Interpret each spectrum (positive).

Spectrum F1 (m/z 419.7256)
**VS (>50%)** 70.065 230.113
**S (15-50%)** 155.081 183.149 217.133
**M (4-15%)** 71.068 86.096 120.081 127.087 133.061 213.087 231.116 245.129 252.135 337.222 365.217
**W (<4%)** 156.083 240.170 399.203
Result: Fragments with one fitting formula: 120.081 C8H10N+, 86.096 C5H12N+, 70.065 C4H8N+. Possible markers: 70.065 (proline immonium). No formula scored well. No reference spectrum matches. Retention 5.3 min.

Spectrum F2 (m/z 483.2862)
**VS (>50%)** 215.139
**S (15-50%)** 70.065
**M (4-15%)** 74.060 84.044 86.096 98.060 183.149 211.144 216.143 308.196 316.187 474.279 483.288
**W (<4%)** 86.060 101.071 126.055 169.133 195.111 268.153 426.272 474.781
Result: Fragments with one fitting formula: 86.096 C5H12N+, 74.060 C3H8NO+, 70.065 C4H8N+. Possible markers: 70.065 (proline immonium). No formula scored well. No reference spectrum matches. Retention 5.4 min.

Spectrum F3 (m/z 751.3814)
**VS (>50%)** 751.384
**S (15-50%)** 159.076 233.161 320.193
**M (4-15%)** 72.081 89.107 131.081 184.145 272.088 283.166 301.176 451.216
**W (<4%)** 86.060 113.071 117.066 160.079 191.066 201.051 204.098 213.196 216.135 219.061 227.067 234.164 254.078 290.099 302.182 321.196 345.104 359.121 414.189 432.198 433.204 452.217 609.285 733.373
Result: Ion C30H55N8O14+, likely [M+H]+ of C30H54N8O14; structure open. Estimated probability 0.74. Retention 5.4 min.
Peak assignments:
72.081 C4H10N+
86.060 C4H8NO+
89.107 C4H13N2+
113.071 C5H9N2O+
117.066 C4H9N2O2+
159.076 C6H11N2O3+
184.145 C9H18N3O+
191.066 C6H11N2O5+
213.196 C12H25N2O+
216.135 C9H18N3O3+
233.161 C9H21N4O3+
302.182 C12H24N5O4+
320.193 C12H26N5O5+
414.189 C18H28N3O8+
432.198 C18H30N3O9+
733.373 C30H53N8O13+ (H2O lost)
751.384 C30H55N8O14+ precursor

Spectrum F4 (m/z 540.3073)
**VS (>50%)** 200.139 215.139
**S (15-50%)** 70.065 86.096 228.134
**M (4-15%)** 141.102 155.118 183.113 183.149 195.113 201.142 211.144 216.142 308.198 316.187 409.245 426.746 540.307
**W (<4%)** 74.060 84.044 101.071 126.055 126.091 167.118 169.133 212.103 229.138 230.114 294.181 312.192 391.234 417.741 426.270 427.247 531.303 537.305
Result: Fragments with one fitting formula: 86.096 C5H12N+, 70.065 C4H8N+. Possible markers: 86.096 (leucine or isoleucine immonium), 70.065 (proline immonium). No formula scored well. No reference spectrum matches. Retention 5.5 min.

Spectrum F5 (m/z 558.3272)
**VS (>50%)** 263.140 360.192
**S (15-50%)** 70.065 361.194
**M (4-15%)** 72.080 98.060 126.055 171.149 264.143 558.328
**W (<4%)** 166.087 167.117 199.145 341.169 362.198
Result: Likely CC(C)C(N)C(=O)NC(C(=O)N1CCCC1C(=O)N1CCCC1C(=O)NC(Cc1ccccc1)C(=O)O)C(C)C or a close isomer (C29H43N5O6, [M+H]+). Likely class: Polypeptides. Estimated probability 0.79. Retention 5.5 min.
Peak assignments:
70.065 C4H8N+
72.080 C4H10N+
98.060 C5H8NO+
126.055 C6H8NO2+
171.149 C9H19N2O+
263.140 C14H19N2O3+
360.192 C19H26N3O4+ (C10H18N2O2 lost)
558.328 C29H44N5O6+ precursor
Structure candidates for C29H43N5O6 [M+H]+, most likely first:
CC(C)C(N)C(=O)NC(C(=O)N1CCCC1C(=O)N1CCCC1C(=O)NC(Cc1ccccc1)C(=O)O)C(C)C, p=79%
something else, p=21%

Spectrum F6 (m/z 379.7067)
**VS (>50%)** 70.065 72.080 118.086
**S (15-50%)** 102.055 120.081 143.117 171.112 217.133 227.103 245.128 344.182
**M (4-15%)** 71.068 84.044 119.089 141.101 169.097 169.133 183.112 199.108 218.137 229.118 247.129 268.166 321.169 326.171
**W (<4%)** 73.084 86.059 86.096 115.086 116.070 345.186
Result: Fragments with one fitting formula: 120.081 C8H10N+, 118.086 C5H12NO2+, 102.055 C4H8NO2+, 84.044 C4H6NO+, 72.080 C4H10N+, 70.065 C4H8N+. Possible markers: 120.081 (phenylalanine immonium), 70.065 (proline immonium). No formula scored well. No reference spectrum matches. Retention 5.6 min.

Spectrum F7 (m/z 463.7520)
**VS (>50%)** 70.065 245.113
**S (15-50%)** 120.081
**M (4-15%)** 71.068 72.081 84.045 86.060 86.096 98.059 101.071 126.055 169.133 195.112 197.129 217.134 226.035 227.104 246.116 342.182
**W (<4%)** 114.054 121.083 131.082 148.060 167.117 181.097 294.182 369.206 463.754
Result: Fragments with one fitting formula: 120.081 C8H10N+, 101.071 C4H9N2O+, 86.096 C5H12N+, 86.060 C4H8NO+, 84.045 C4H6NO+, 72.081 C4H10N+, 70.065 C4H8N+. Possible markers: 120.081 (phenylalanine immonium), 70.065 (proline immonium). No formula scored well. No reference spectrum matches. Retention 5.6 min.

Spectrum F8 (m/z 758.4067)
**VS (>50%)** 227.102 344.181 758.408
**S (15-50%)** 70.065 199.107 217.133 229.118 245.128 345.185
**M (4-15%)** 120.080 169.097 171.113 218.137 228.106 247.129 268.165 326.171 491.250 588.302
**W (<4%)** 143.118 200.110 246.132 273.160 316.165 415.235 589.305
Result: Ion C37H56N7O10+, likely [M+H]+ of C37H55N7O10; structure open. A better scan would help confirm this. Estimated probability 0.81. Retention 5.6 min.
Peak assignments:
70.065 C4H8N+
120.080 C8H10N+
169.097 C8H13N2O2+
171.113 C8H15N2O2+
199.107 C9H15N2O3+
217.133 C13H17N2O+
245.128 C14H17N2O2+
268.165 C13H22N3O3+
758.408 C37H56N7O10+ precursor
Structure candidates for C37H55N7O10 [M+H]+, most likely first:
CC(NC(=O)C(N)C(C)C)C(=O)N1CCCC1C(=O)NC(Cc1ccccc1)C(=O)N1CCCC1C(=O)NC(CCC(=O)O)C(=O)NC(C(=O)O)C(C)C (in silico), p=18%
something else, p=82%

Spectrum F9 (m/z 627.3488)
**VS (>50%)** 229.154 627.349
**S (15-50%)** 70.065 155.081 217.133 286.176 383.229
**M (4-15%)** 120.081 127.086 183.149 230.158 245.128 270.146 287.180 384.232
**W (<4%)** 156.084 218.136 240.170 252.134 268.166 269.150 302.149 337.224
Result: Likely Isoleucine, L-prolyl-phenylalanyl-prolylglycyl-prolyl-, CCC(C)C(NC(=O)C1CCCN1C(=O)CNC(=O)C1CCCN1C(=O)C(Cc1ccccc1)NC(=O)C1CCCN1)C(=O)O or a close isomer (C32H46N6O7, [M+H]+). Likely class: Polypeptides. Estimated probability 0.71. Retention 5.6 min.
Peak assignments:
70.065 C4H8N+
120.081 C8H10N+
127.086 C6H11N2O+
155.081 C7H11N2O2+
183.149 C10H19N2O+
217.133 C13H17N2O+
229.154 C11H21N2O3+
245.128 C14H17N2O2+
270.146 C12H20N3O4+
286.176 C13H24N3O4+
383.229 C18H31N4O5+
627.349 C32H47N6O7+ precursor
Structure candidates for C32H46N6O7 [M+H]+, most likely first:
Isoleucine, L-prolyl-phenylalanyl-prolylglycyl-prolyl-, CCC(C)C(NC(=O)C1CCCN1C(=O)CNC(=O)C1CCCN1C(=O)C(Cc1ccccc1)NC(=O)C1CCCN1)C(=O)O, p=71%
CC(C)CC(NC(=O)C1CCCN1C(=O)CNC(=O)C1CCCN1C(=O)C(Cc1ccccc1)NC(=O)C1CCCN1)C(=O)O (in silico), p=3%
something else, p=26%

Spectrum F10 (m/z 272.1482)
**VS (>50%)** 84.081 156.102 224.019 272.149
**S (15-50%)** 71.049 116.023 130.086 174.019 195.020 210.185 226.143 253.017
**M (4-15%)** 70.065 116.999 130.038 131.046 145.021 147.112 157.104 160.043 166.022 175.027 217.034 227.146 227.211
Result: Precursor loses CH2O2 to 226.143. Fragments with one fitting formula: 147.112 C6H15N2O2+, 84.081 C5H10N+. Possible markers: 84.081 (lysine or pipecolate immonium). No formula scored well. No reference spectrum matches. Retention 5.7 min.

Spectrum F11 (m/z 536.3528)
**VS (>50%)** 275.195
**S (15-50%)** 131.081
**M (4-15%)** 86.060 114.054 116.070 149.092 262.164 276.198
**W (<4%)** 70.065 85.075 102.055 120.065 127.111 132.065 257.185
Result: Fragments with one fitting formula: 149.092 C5H13N2O3+, 116.070 C5H10NO2+, 86.060 C4H8NO+. No formula scored well. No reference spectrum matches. Retention 5.8 min.

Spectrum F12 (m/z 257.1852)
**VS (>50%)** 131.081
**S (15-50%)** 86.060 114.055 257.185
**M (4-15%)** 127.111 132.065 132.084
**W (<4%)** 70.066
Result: Ion C13H25N2O3+, likely [M+H]+ of C13H24N2O3; structure open. Estimated probability 0.80. Retention 5.8 min.
Peak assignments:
86.060 C4H8NO+ (C9H17NO2 lost)
114.055 C5H8NO2+ (C8H17NO lost)
127.111 C8H15O+ (C5H10N2O2 lost)
132.065 C5H10NO3+ (C8H15N lost)
257.185 C13H25N2O3+ precursor

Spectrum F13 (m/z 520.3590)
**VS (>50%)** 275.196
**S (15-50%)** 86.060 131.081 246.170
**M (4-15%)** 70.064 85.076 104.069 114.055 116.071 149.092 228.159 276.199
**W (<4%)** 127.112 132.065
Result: Fragments with one fitting formula: 116.071 C5H10NO2+, 114.055 C5H8NO2+, 86.060 C4H8NO+, 85.076 C4H9N2+, 70.064 C4H8N+. Candidate ion formulas, none certain: C25H50N3O8+ (93% of fragment height). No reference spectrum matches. Retention 5.9 min.

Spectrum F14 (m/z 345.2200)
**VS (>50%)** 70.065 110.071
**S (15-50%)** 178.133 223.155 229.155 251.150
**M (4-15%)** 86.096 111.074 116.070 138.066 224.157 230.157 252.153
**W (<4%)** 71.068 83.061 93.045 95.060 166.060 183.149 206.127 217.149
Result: Fragments with one fitting formula: 116.070 C5H10NO2+, 86.096 C5H12N+, 70.065 C4H8N+. Possible markers: 70.065 (proline immonium). No formula scored well. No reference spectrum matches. Retention 6.0 min.

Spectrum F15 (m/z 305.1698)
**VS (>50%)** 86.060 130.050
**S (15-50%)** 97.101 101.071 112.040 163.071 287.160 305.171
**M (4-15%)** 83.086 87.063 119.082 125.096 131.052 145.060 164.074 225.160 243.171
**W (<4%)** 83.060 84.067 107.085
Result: Ion C13H25N2O6+, likely [M+H]+ of C13H24N2O6; structure open. Estimated probability 0.73. Retention 6.1 min.
Peak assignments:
83.086 C6H11+
86.060 C4H8NO+
97.101 C7H13+
101.071 C4H9N2O+
112.040 C5H6NO2+ (C8H19NO4 lost)
119.082 C4H11N2O2+ (C9H14O4 lost)
125.096 C8H13O+ (C5H12N2O5 lost)
130.050 C5H8NO3+ (C8H17NO3 lost)
145.060 C5H9N2O3+ (C8H16O3 lost)
163.071 C5H11N2O4+ (C8H14O2 lost)
225.160 C12H21N2O2+ (CH4O4 lost)
243.171 C12H23N2O3+ (CH2O3 lost)
287.160 C13H23N2O5+ (H2O lost)
305.171 C13H25N2O6+ precursor

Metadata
Species: Burkholderia cenocepacia
MS platform: impact II
This injection: genotype: hmgA mutant (pyomelanin-producing); extract: C18 SPE; medium: M9 minimal medium; method: positive mode, impact II; strain: K56-2
Study: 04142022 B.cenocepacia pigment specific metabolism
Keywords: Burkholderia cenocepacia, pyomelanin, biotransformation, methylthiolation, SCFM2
